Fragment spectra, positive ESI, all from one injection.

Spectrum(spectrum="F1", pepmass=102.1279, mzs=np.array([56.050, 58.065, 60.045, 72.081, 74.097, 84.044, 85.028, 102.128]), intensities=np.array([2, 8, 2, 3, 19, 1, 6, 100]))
[M+H]+ of C6H15N, probably Triethylamine, CCN(CC)CC. It comes off at 114 s. Collision energy 30.
Annotated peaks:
58.065 C3H8N+ (loss of C3H8)
72.081 C4H10N+ (loss of C2H6)
74.097 C4H12N+ (loss of C2H4)
102.128 C6H16N+ precursor
Ranked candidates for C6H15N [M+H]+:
Triethylamine, CCN(CC)CC, p=70%
hexylamine, CCCCCCN, p=5%
none of these, p=25%

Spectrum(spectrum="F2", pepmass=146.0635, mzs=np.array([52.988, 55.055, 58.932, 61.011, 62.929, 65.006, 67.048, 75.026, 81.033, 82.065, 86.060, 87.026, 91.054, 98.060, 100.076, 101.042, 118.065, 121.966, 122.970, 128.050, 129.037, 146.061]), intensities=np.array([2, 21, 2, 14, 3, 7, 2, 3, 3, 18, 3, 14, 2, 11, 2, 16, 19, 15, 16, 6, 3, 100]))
Mass differences fit NH3 to 129.037, CH3NO to 101.042, CH4S to 98.060. By mass alone: 100.076 C5H10NO+, 98.060 C5H8NO+, 82.065 C5H8N+, 55.055 C4H7+. It comes off at 135 s. Collision energy 30.

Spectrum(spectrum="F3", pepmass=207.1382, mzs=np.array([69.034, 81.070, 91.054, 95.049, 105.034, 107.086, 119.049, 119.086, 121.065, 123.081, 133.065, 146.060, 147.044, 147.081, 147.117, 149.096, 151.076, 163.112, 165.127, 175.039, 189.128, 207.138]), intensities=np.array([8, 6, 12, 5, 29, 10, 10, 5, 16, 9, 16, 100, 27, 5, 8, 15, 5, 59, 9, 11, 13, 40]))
The ion is C13H19O2+. It comes off at 122 s. Collision energy 30.
Annotated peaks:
69.034 C4H5O+
81.070 C6H9+
91.054 C7H7+
95.049 C6H7O+
105.034 C7H5O+
107.086 C8H11+
119.049 C8H7O+ (loss of C5H12O)
119.086 C9H11+ (loss of C4H8O2)
121.065 C8H9O+ (loss of C5H10O)
123.081 C8H11O+ (loss of C5H8O)
133.065 C9H9O+ (loss of C4H10O)
147.081 C10H11O+ (loss of C3H8O)
147.117 C11H15+ (loss of C2H4O2)
149.096 C10H13O+ (loss of C3H6O)
151.076 C9H11O2+ (loss of C4H8)
163.112 C11H15O+ (loss of C2H4O)
165.127 C11H17O+ (loss of C2H2O)
189.128 C13H17O+ (loss of H2O)
207.138 C13H19O2+ precursor

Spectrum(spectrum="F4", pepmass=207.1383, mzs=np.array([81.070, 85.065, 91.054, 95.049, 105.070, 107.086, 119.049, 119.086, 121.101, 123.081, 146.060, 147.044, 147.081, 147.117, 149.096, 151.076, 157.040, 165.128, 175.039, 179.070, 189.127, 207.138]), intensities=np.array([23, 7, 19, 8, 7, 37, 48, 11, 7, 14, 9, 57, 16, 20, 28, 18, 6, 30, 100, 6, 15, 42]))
The ion is C13H19O2+. It comes off at 132 s. Collision energy 30.
Annotated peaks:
81.070 C6H9+
85.065 C5H9O+
91.054 C7H7+
95.049 C6H7O+
105.070 C8H9+
107.086 C8H11+
119.049 C8H7O+ (loss of C5H12O)
119.086 C9H11+ (loss of C4H8O2)
121.101 C9H13+ (loss of C4H6O2)
123.081 C8H11O+ (loss of C5H8O)
147.081 C10H11O+ (loss of C3H8O)
147.117 C11H15+ (loss of C2H4O2)
149.096 C10H13O+ (loss of C3H6O)
151.076 C9H11O2+ (loss of C4H8)
165.128 C11H17O+ (loss of C2H2O)
189.127 C13H17O+ (loss of H2O)
207.138 C13H19O2+ precursor
Ranked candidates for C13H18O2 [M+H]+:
3,5,5-trimethyl-4-[(E)-3-oxobut-1-enyl]cyclohex-2-en-1-one, CC(=O)C=CC1C(C)=CC(=O)CC1(C)C, p=8%
4-Oxo-b-ionone, CC(=O)C=CC1=C(C)C(=O)CCC1(C)C, p=3%
none of these, p=89%

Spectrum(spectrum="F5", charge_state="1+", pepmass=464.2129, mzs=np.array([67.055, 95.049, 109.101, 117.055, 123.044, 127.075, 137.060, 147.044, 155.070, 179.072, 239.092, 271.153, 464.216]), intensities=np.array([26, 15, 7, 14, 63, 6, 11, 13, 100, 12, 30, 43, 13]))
Tentative composition C20H34NO11+. It comes off at 121 s. Collision energy 30.
Annotated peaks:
67.055 C5H7+
95.049 C6H7O+
109.101 C8H13+
117.055 C5H9O3+
123.044 C7H7O2+
127.075 C7H11O2+
137.060 C8H9O2+
147.044 C9H7O2+
155.070 C8H11O3+
239.092 C12H15O5+
271.153 C14H23O5+
464.216 C20H34NO11+ precursor

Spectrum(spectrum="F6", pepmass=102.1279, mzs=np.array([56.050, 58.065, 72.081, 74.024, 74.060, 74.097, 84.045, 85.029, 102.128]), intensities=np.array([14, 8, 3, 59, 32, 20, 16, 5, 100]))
C6H16N+; most likely C6H15N as [M+H]+. No structure assigned. The spectrum may be mixed. It comes off at 132 s. Collision energy 30.

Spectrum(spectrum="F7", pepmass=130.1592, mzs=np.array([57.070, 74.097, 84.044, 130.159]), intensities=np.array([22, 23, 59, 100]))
The ion is C8H20N+. It comes off at 133 s. Collision energy 30.

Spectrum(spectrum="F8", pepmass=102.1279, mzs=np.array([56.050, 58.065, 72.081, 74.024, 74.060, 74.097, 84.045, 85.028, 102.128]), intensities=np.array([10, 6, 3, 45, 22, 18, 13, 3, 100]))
C6H16N+; most likely C6H15N as [M+H]+. No structure assigned. The spectrum may be mixed. It comes off at 136 s. Collision energy 30.

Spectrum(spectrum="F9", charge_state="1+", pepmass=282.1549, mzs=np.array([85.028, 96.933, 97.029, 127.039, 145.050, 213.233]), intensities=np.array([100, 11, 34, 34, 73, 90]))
Tentative composition C11H24NO7+. It comes off at 116 s. Collision energy 30.
Annotated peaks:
85.028 C4H5O2+
97.029 C5H5O2+
127.039 C6H7O3+
145.050 C6H9O4+

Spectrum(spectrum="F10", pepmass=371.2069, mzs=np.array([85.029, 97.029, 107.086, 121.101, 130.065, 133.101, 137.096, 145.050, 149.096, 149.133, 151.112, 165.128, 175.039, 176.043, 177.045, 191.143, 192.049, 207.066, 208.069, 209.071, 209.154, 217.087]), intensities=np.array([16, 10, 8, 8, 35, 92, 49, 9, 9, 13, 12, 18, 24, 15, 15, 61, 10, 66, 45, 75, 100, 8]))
C19H31O7+; most likely C19H30O7 as [M+H]+. No structure assigned. It comes off at 134 s. Collision energy 30.
Annotated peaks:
85.029 C4H5O2+
97.029 C5H5O2+
107.086 C8H11+
121.101 C9H13+
133.101 C10H13+
137.096 C9H13O+
145.050 C6H9O4+
149.096 C10H13O+
149.133 C11H17+
151.112 C10H15O+
165.128 C11H17O+
175.039 C10H7O3+
191.143 C13H19O+
209.154 C13H21O2+

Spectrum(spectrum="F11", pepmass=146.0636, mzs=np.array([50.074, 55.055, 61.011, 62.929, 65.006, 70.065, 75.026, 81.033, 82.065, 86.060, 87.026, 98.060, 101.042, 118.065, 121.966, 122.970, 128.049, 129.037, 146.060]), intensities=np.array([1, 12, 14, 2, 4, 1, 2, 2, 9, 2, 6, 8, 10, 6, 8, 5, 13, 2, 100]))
Mass differences fit NH3 to 129.037, CH3NO to 101.042, CH4S to 98.060. By mass alone: 98.060 C5H8NO+, 86.060 C4H8NO+, 82.065 C5H8N+, 70.065 C4H8N+, 55.055 C4H7+. It comes off at 121 s. Collision energy 30.

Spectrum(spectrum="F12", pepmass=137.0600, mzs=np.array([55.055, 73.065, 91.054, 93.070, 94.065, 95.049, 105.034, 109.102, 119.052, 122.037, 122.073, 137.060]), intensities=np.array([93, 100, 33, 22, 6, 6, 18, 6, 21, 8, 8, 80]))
C8H9O2+; most likely C8H8O2 as [M+H]+. No structure assigned. The spectrum may be mixed. It comes off at 116 s. Collision energy 30.
Annotated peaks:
55.055 C4H7+ (loss of C4H2O2)
91.054 C7H7+ (loss of CH2O2)
93.070 C7H9+ (loss of CO2)
95.049 C6H7O+ (loss of C2H2O)
105.034 C7H5O+ (loss of CH4O)
137.060 C8H9O2+ precursor
Ranked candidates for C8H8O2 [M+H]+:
Methyl benzoate, COC(=O)c1ccccc1, p=38%
Phenylacetic acid, O=C(O)Cc1ccccc1, p=10%
none of these, p=52%

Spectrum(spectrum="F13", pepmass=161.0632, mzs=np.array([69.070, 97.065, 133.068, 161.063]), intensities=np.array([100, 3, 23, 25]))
Tentative composition C7H13O2S+. It comes off at 121 s. Collision energy 30.
Annotated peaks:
69.070 C5H9+ (loss of C2H4O2S)
133.068 C6H13OS+ (loss of CO)
161.063 C7H13O2S+ precursor

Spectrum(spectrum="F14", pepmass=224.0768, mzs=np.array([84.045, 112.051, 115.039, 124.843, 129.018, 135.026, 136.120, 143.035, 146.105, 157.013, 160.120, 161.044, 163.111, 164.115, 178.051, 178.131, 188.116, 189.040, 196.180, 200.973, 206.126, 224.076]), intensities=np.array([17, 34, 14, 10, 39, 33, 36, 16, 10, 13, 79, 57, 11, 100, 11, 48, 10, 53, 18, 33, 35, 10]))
C7H14NO7+; most likely C7H10O7 as [M+NH4]+. No structure assigned. It comes off at 126 s. Collision energy 30.

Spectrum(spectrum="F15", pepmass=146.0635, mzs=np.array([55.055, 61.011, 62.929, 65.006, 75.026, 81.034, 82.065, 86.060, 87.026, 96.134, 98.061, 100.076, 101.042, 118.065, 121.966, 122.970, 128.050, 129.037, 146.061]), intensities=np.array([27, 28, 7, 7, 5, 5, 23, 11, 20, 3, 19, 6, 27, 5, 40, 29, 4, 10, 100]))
Mass differences fit NH3 to 129.037, CH3NO to 101.042, CH4S to 98.061. By mass alone: 86.060 C4H8NO+, 82.065 C5H8N+, 55.055 C4H7+. It comes off at 131 s. Collision energy 30.

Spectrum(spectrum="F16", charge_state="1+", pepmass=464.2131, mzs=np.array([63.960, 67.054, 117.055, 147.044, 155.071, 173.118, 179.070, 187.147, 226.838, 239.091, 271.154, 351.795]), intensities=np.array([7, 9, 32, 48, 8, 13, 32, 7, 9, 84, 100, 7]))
Tentative composition C20H34NO11+. It comes off at 115 s. Collision energy 30.
Annotated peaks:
67.054 C5H7+
117.055 C5H9O3+
147.044 C9H7O2+
155.071 C8H11O3+
173.118 C9H17O3+
179.070 C10H11O3+
239.091 C12H15O5+
271.154 C14H23O5+

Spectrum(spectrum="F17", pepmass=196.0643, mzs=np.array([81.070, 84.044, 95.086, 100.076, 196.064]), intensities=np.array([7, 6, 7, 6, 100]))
Tentative composition C6H14NO4S+. The spectrum may be mixed. It comes off at 135 s. Collision energy 30.
Annotated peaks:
81.070 C6H9+
84.044 C4H6NO+
100.076 C5H10NO+ (loss of CH4O3S)
196.064 C6H14NO4S+ precursor

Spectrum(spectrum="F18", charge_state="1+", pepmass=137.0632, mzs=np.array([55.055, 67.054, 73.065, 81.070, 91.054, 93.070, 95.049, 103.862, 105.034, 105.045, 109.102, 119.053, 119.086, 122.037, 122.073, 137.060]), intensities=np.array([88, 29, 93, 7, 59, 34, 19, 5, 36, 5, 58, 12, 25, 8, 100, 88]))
By mass alone: 73.065 C4H9O+. The spectrum may be mixed. It comes off at 118 s. Collision energy 30.

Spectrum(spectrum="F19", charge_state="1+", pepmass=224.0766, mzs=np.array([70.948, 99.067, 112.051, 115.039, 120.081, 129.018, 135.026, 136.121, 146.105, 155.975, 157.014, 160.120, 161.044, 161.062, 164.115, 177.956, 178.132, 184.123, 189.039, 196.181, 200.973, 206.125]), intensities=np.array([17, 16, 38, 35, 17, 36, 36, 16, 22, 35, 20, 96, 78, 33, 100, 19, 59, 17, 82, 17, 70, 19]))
C7H14NO7+; most likely C7H10O7 as [M+NH4]+. No structure assigned. It comes off at 121 s. Collision energy 30.

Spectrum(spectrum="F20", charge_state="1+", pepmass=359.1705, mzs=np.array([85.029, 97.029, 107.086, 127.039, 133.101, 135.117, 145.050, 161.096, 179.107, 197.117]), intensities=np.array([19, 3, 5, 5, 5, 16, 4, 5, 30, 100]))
Tentatively CC1(C)CC(OC2OC(CO)C(O)C(O)C2O)CC2(C)OC(=O)C=C12 or a related isomer (C17H26O8, [M+H]+). It comes off at 130 s. Collision energy 30.
Annotated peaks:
85.029 C4H5O2+
107.086 C8H11+
127.039 C6H7O3+
133.101 C10H13+
135.117 C10H15+
161.096 C11H13O+
179.107 C11H15O2+
197.117 C11H17O3+
Ranked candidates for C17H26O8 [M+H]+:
CC1(C)CC(OC2OC(CO)C(O)C(O)C2O)CC2(C)OC(=O)C=C12, p=62%
none of these, p=38%

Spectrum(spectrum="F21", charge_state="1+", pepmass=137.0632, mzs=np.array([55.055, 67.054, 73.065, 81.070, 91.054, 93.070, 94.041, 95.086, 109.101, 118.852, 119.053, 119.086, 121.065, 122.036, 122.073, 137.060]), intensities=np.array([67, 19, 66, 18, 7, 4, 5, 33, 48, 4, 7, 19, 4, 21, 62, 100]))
Mass differences fit H2O to 119.053. By mass alone: 73.065 C4H9O+. It comes off at 125 s. Collision energy 30.

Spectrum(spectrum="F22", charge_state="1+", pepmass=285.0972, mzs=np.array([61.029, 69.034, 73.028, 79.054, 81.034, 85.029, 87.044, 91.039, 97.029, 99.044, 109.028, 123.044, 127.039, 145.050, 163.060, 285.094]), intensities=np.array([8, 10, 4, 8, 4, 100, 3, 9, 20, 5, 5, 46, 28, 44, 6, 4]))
Tentatively Benzoyl-beta-D-glucoside, O=C(OC1OC(CO)C(O)C(O)C1O)c1ccccc1 or a related isomer (C13H16O7, [M+H]+). It comes off at 129 s. Collision energy 30.
Annotated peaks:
61.029 C2H5O2+
69.034 C4H5O+
79.054 C6H7+
85.029 C4H5O2+
91.039 C3H7O3+
97.029 C5H5O2+
99.044 C5H7O2+
109.028 C6H5O2+
123.044 C7H7O2+
127.039 C6H7O3+
145.050 C6H9O4+
163.060 C6H11O5+
285.094 C13H17O7+ precursor
Ranked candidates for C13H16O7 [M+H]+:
Benzoyl-beta-D-glucoside, O=C(OC1OC(CO)C(O)C(O)C1O)c1ccccc1, p=64%
none of these, p=36%

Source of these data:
Sample origin: Arabidopsis thaliana
Instrument: Thermo Q Exactive HF hybrid Orbitrap
Method: HILIC amide, positive mode
Material: plant tissue
Project: Arabidopsis Nit1 knockout metabolomics
Accession: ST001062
